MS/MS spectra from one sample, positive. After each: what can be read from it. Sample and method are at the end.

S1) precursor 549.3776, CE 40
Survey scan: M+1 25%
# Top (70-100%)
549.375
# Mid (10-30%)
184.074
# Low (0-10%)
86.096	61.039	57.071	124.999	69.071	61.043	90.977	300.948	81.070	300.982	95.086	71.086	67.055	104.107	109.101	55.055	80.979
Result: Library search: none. Formula: undetermined. Fragments with one fitting formula: 104.107 C5H14NO+, 95.086 C7H11+, 86.096 C5H12N+, 81.070 C6H9+, 71.086 C5H11+, 69.071 C5H9+, 67.055 C5H7+, 57.071 C4H9+, 55.055 C4H7+. Elutes at 10.5 min.

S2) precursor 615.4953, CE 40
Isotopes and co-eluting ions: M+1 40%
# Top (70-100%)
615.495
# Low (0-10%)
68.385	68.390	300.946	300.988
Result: The ion is C37H68NaO5+. A better scan would help confirm this. Elutes at 10.5 min.

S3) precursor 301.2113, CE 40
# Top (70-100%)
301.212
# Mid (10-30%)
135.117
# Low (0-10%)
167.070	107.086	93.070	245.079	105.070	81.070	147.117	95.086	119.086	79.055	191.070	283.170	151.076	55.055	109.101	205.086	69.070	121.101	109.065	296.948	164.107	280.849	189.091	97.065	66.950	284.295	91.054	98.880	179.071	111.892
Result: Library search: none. Tentative formulas, best first: C15H29N2O4+ 0.20. Fragments with one fitting formula: 135.117 C10H15+, 121.101 C9H13+, 109.101 C8H13+, 107.086 C8H11+, 97.065 C6H9O+, 95.086 C7H11+, 93.070 C7H9+, 81.070 C6H9+, 79.055 C6H7+, 69.070 C5H9+, 55.055 C4H7+. The spectrum may be mixed. Elutes at 10.5 min.

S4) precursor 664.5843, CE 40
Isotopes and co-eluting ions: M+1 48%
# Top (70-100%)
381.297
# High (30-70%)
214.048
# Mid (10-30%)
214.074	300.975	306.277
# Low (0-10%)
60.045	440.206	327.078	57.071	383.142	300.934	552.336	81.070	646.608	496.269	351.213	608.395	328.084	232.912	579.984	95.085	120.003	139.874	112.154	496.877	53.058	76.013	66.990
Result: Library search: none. Formula: undetermined. Fragments with one fitting formula: 81.070 C6H9+, 60.045 C2H6NO+, 57.071 C4H9+. Elutes at 10.5 min.

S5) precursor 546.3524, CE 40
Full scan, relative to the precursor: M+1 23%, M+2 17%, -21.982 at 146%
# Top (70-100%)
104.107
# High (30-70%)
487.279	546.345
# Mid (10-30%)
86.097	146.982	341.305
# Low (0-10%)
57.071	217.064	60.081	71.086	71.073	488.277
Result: Likely formula C26H54NO7P ([M+Na]+, ion C26H54NNaO7P+). Elutes at 10.5 min.
Peak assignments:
- 57.071 C4H9+
- 86.097 C5H12N+
- 104.107 C5H14NO+
- 146.982 C2H5NaO4P+
- 341.305 C21H41O3+
- 487.279 C23H45NaO7P+ (loss of C3H9N)

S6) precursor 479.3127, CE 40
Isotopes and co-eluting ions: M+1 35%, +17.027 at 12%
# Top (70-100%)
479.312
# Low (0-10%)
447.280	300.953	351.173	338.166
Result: Best ion formula, uncertain: C24H48O7P+. Another ion of the same compound would help confirm this. Elutes at 10.5 min.

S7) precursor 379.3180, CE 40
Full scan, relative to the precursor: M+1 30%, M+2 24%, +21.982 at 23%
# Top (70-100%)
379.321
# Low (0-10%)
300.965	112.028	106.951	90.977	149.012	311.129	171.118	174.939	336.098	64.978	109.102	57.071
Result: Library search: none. Formula: undetermined. Fragments with one fitting formula: 109.102 C8H13+, 57.071 C4H9+. Elutes at 10.5 min.

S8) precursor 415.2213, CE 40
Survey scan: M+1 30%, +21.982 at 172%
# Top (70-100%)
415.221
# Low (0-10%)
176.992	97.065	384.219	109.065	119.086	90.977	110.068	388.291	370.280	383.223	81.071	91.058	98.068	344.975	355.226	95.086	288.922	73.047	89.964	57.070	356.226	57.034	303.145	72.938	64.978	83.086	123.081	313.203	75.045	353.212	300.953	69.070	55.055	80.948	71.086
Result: Likely CPA(16:0/0:0), CCCCCCCCCCCCCCCC(=O)OCC1COP(=O)(O)O1 or a close isomer (C19H37O6P, [M+Na]+). A better scan would help confirm this. Elutes at 10.5 min.
Peak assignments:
- 55.055 C4H7+
- 57.034 C3H5O+
- 57.070 C4H9+
- 69.070 C5H9+
- 71.086 C5H11+
- 75.045 C3H7O2+
- 81.071 C6H9+
- 83.086 C6H11+
- 95.086 C7H11+
- 97.065 C6H9O+
- 109.065 C7H9O+
- 119.086 C9H11+
- 123.081 C8H11O+
- 176.992 C3H7NaO5P+
- 355.226 C16H36O6P+ (loss of C3HNa)
- 415.221 C19H37NaO6P+ precursor
Ranked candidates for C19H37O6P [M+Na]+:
- CPA(16:0/0:0), CCCCCCCCCCCCCCCC(=O)OCC1COP(=O)(O)O1: 0.79
- not listed: 0.21

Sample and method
Species: Triticum aestivum
MS platform: Thermo Q Exactive HF-X Orbitrap
This injection: extract: 80% methanol; method: positive polarity, C18; strain: Zhengmai 7698; material: grain; chromatography: Reversed phase; Thermo Hypersil GOLD C18 (100 x 2.1mm, 1.9um); cultivar: ZM7698
Project: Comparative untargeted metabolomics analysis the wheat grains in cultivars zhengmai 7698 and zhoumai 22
